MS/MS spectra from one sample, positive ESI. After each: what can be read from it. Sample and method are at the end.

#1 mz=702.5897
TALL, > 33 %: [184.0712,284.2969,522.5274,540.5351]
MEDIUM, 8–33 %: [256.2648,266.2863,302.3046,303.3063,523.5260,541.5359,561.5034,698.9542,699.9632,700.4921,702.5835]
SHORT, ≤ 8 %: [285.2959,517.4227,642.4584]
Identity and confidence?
Precursor loses C6H10O5 to 540.5351, C6H12O6 to 522.5274. Elutes at 758 s.

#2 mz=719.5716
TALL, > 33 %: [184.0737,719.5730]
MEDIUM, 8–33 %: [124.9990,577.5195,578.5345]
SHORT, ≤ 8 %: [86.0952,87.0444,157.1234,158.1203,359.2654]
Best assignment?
C39H80N2O7P+; most likely C39H79N2O7P as [M+H]+. No structure assigned. Elutes at 782 s.
Annotated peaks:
87.0444 C4H7O2+
184.0737 C5H15NO4P+
719.5730 C39H80N2O7P+ precursor

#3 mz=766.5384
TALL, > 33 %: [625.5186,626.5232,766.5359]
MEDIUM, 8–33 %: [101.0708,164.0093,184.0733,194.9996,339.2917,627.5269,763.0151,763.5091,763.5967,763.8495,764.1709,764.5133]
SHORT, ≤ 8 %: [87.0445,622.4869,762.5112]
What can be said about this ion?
Composition C43H77NO8P+; not identified further. Elutes at 833 s.

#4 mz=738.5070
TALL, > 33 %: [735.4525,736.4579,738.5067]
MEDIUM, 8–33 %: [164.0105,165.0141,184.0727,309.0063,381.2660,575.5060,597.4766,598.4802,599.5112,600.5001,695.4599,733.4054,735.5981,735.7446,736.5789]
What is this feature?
Ion formula probably C39H74NNaO8P+. Another ion of the same compound would help confirm this. Elutes at 849 s.

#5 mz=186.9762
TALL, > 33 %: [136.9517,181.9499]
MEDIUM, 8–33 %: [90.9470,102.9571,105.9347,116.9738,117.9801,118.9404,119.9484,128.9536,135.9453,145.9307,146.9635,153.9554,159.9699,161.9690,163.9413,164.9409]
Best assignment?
Reads as inorganic or metal-containing ion. Elutes at 899 s.

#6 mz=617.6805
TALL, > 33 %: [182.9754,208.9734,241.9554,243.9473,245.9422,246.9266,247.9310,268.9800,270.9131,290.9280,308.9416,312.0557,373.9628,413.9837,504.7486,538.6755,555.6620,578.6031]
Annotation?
Reads as inorganic or metal-containing ion. Elutes at 900 s.

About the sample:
Organism: Mus musculus
Acquired on: maXis
This injection: material: fetal intestine; treatment: Streptococcus with saline
Data set: CalTech murine model autism study
